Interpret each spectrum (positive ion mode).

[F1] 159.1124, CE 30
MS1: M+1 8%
72.0452|999 C3H6NO+ (C4H9NO lost);
114.0556|456 C5H8NO2+ (C2H7N lost);
159.1120|253 precursor;
127.9791|151;
72.9379|123;
84.9605|117;
145.9893|100;
131.9741|58;
90.9482|46;
102.0916|39;
104.9634|36;
97.9690|34;
83.9301|26;
126.9252|24
Annotation: Tentatively N,N-dimethylmorpholine-4-carboxamide, CN(C)C(=O)N1CCOCC1 or a related isomer (C7H14N2O2, [M+H]+). Confidence 0.50. Eluted at 18.7 min.
Ranked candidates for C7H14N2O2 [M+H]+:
0.38 N,N-dimethylmorpholine-4-carboxamide, CN(C)C(=O)N1CCOCC1
0.62 something else

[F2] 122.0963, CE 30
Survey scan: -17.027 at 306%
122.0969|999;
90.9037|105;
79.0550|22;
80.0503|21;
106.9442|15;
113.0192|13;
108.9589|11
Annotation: The ion is C8H12N+. Eluted at 18.7 min.

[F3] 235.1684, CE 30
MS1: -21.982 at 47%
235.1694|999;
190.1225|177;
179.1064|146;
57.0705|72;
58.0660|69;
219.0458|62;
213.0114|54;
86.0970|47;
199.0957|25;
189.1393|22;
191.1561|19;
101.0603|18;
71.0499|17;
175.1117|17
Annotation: Losses from the precursor: C4H8 to 179.1064. Fragments with one fitting formula: 101.0603 C5H9O2+, 86.0970 C5H12N+, 71.0499 C4H7O+, 57.0705 C4H9+. Formula: undetermined. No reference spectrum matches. Eluted at 18.7 min.

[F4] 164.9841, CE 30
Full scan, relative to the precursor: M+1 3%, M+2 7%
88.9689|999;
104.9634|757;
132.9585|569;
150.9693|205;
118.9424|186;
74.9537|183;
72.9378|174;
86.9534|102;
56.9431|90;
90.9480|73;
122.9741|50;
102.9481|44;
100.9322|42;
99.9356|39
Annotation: Reads as inorganic or metal-containing ion. Confidence 0.80. Eluted at 18.7 min.

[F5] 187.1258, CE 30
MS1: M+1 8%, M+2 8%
88.0223|999 C3H6NS+ (C6H13N lost);
187.1275|857 precursor;
122.9290|295;
140.9406|250;
83.0862|158 C6H11+;
119.9754|76;
116.9528|72;
109.1014|61 C8H13+ (CH6N2S lost);
142.0694|57 C7H12NS+ (C2H7N lost);
90.9037|50;
117.9594|37;
105.0492|34;
118.9671|33;
154.9559|31
Annotation: [M+H]+ of C9H18N2S; best candidate, uncertain: 3-cyclohexyl-1,1-dimethylthiourea, CN(C)C(=S)NC1CCCCC1. Confidence 0.62. Eluted at 18.8 min.
Ranked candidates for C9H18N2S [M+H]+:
0.62 3-cyclohexyl-1,1-dimethylthiourea, CN(C)C(=S)NC1CCCCC1
0.38 something else

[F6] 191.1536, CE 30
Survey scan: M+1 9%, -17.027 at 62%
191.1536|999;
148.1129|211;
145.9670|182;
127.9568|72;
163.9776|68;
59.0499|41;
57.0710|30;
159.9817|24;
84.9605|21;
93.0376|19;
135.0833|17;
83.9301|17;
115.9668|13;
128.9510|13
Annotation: Fragments with one fitting formula: 148.1129 C10H14N+. Formula: undetermined. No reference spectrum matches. Eluted at 18.7 min.

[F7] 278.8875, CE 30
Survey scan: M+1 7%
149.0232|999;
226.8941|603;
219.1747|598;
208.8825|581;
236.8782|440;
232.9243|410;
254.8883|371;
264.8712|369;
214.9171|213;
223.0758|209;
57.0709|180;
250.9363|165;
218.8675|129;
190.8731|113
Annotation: Reads as inorganic or metal-containing ion. This scan alone may not settle the call. Confidence 0.78. Eluted at 18.7 min.

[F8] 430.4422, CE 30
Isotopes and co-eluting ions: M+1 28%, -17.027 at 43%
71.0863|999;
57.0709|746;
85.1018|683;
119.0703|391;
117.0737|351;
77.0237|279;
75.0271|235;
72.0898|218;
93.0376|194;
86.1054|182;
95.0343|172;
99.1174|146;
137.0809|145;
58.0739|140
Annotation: Fragments with one fitting formula: 119.0703 C5H11O3+, 99.1174 C7H15+, 85.1018 C6H13+, 77.0237 C2H5O3+, 71.0863 C5H11+. Formula: undetermined. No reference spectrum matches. Eluted at 18.7 min.

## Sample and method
Organism: Homo sapiens
Instrument: Agilent 6545 QTOF
Extract: 80% methanol
Strain: MDA-MB-231
Genotype: control (empty vector)
Material: breast cancer cells
Sample: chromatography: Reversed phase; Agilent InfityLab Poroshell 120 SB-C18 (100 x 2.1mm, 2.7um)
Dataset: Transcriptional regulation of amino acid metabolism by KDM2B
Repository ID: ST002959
